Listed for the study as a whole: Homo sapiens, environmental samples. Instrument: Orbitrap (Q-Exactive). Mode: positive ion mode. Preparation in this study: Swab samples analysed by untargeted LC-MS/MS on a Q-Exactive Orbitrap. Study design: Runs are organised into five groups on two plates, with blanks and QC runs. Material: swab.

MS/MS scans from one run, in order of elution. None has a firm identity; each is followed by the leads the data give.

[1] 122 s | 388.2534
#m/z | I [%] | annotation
87.0445 | 4.04 | C4H7O2+
89.0602 | 100.00 | C4H9O2+ from *CCOCCO
90.0634 | 5.16 | 
95.0859 | 11.35 | C7H11+
96.0892 | 2.66 | 
113.0599 | 2.54 | 
123.0805 | 5.40 | 
133.0859 | 70.41 | C6H13O3+ from *CCOCCOCCO
134.0892 | 5.98 | 
135.1166 | 3.19 | 
149.0960 | 7.51 | C10H13O+
150.0994 | 2.71 | 
161.1322 | 2.86 | 
177.1119 | 22.58 | C8H17O4+ from *CCOCCOCCOCCO
189.1272 | 3.66 | 
207.1377 | 9.53 | C13H19O2+
208.1412 | 4.98 | 
221.1380 | 2.89 | 
283.1742 | 3.05 | 
327.2009 | 3.11 | 
371.2270 | 29.22 | C16H35O9+ (loss of NH3)
372.2303 | 6.27 | 
Annotation: [M+NH4]+ of C16H34O9, probably Octaethylene glycol, OCCOCCOCCOCCOCCOCCOCCOCCO. Class: Organooxygen compounds.
Candidates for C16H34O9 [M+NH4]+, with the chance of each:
  Octaethylene glycol, OCCOCCOCCOCCOCCOCCOCCOCCO: 87%
  not listed: 13%

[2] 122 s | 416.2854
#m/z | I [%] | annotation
86.0979 | 3.80 | 
87.0455 | 4.91 | 
89.0602 | 100.00 | C4H9O2+
90.0644 | 5.01 | 
107.0717 | 2.35 | 
123.0456 | 2.39 | 
131.0716 | 2.45 | 
133.0860 | 86.33 | C6H13O3+
134.0892 | 6.60 | 
177.1120 | 33.13 | C8H17O4+
178.1157 | 3.78 | 
221.1383 | 5.14 | C10H21O5+
239.1518 | 2.64 | 
283.1748 | 6.82 | C12H27O7+
327.2071 | 3.63 | 
371.1834 | 3.06 | 
371.2273 | 61.47 | C16H35O9+ (loss of C2H7N)
372.2310 | 13.87 | 
416.2859 | 12.56 | C18H42NO9+ precursor
Annotation: Likely formula C18H38O9 ([M+NH4]+, ion C18H42NO9+). Class: Organooxygen compounds.
Candidates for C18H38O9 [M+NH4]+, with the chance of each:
  3,6,9,12,15,18,21,24-octaoxahexacosan-1-ol, CCOCCOCCOCCOCCOCCOCCOCCOCCO: 41%
  not listed: 59%

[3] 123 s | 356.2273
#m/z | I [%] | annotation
83.0503 | 9.52 | 
86.0977 | 9.75 | 
87.0452 | 9.08 | 
89.0611 | 100.00 | 
95.0506 | 18.15 | 
95.0870 | 19.40 | 
99.0455 | 24.63 | 
101.0601 | 86.23 | C5H9O2+
107.0867 | 9.05 | 
109.0659 | 9.63 | 
123.0439 | 34.13 | C7H7O2+
133.0860 | 81.05 | C6H13O3+
139.0408 | 23.55 | 
139.0767 | 17.69 | 
165.0927 | 9.27 | 
177.1147 | 32.37 | C11H15NO+•
283.1497 | 9.08 | 
283.1756 | 67.33 | C12H27O7+ (loss of C3H7NO)
311.0608 | 9.12 | 
311.1752 | 20.13 | 
339.1830 | 18.07 | 
341.2216 | 8.53 | 
Annotation: Ion formula probably C15H34NO8+. A better scan would help confirm this.

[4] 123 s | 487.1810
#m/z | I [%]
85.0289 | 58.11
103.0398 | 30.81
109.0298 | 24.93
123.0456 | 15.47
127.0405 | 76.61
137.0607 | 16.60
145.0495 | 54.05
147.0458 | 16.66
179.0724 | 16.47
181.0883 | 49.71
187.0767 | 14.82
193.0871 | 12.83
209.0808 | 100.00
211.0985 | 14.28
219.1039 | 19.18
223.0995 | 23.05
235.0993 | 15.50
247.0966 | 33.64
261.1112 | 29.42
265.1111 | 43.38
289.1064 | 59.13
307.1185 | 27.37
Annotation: Precursor loses C6H12O6 to 307.1185. Small ions: 85.0289 C4H5O2+. Formula: undetermined. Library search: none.

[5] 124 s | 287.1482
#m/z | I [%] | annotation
101.0599 | 5.01 | C5H9O2+
107.0494 | 28.39 | C7H7O+
123.0442 | 15.75 | C7H7O2+
135.0441 | 10.85 | C8H7O2+
135.0804 | 15.66 | 
139.0389 | 9.61 | C7H7O3+
149.0961 | 5.46 | C10H13O+
151.0388 | 4.43 | C8H7O3+
163.0390 | 4.92 | 
163.0752 | 49.51 | 
164.0786 | 6.15 | 
167.0701 | 100.00 | C9H11O3+
168.0734 | 10.93 | 
193.0856 | 5.40 | C11H13O3+ (loss of C3H10O3)
195.1014 | 38.04 | C11H15O3+ (loss of C3H8O3)
196.1048 | 5.73 | 
207.1378 | 12.43 | C13H19O2+ (loss of CH4O4)
211.0966 | 6.73 | C11H15O4+ (loss of C3H8O2)
213.1119 | 36.96 | C11H17O4+ (loss of C3H6O2)
214.1153 | 5.41 | 
225.1479 | 4.00 | C13H21O3+ (loss of CH2O3)
287.1455 | 5.48 | 
Annotation: Likely formula C14H22O6 ([M+H]+, ion C14H23O6+).
Candidates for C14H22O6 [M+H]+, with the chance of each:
  COc1cc(CCCO)cc(OC)c1OC(CO)CO: 14%
  not listed: 86%

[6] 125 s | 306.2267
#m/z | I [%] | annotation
83.0505 | 10.13 | 
85.0291 | 10.27 | C4H5O2+
95.0495 | 21.81 | C6H7O+
99.0445 | 23.93 | C5H7O2+
101.0600 | 35.28 | C5H9O2+
103.0395 | 10.51 | C4H7O3+
109.0651 | 13.24 | C7H9O+
123.0820 | 16.04 | 
125.0963 | 16.36 | 
127.0406 | 12.46 | 
139.0391 | 10.62 | C7H7O3+
143.1066 | 25.10 | C8H15O2+
149.0980 | 38.31 | 
153.0931 | 28.54 | 
167.1091 | 14.38 | 
181.0520 | 9.56 | 
207.1377 | 100.00 | C13H19O2+ (loss of C2H13NO3)
208.1446 | 19.85 | 
225.1482 | 63.23 | C13H21O3+ (loss of C2H11NO2)
226.1550 | 12.52 | 
243.0582 | 10.79 | 
243.1589 | 54.10 | C13H23O4+ (loss of C2H9NO)
Annotation: Likely formula C15H28O5 ([M+NH4]+, ion C15H32NO5+). A better scan would help confirm this.

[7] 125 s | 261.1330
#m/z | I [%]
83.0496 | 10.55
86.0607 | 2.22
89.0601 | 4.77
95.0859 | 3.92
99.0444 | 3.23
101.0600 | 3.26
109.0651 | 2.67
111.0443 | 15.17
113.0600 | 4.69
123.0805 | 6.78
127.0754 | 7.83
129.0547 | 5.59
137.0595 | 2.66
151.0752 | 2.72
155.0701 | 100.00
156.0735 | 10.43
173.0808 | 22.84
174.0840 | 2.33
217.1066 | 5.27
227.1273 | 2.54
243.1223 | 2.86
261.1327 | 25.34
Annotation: Reads as magnesium adduct ion (MgC12H19N3O2+).

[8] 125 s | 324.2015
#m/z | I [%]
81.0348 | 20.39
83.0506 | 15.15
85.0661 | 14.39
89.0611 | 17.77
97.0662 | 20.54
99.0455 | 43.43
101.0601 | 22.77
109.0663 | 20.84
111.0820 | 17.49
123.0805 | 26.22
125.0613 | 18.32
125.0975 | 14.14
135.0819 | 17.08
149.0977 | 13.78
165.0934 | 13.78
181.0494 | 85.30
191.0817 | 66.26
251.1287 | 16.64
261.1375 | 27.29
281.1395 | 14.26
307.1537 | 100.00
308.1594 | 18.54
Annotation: Ion formula probably C14H30NO7+. Another ion of the same compound would help confirm this. Much of the strong signal is not assigned to this ion.
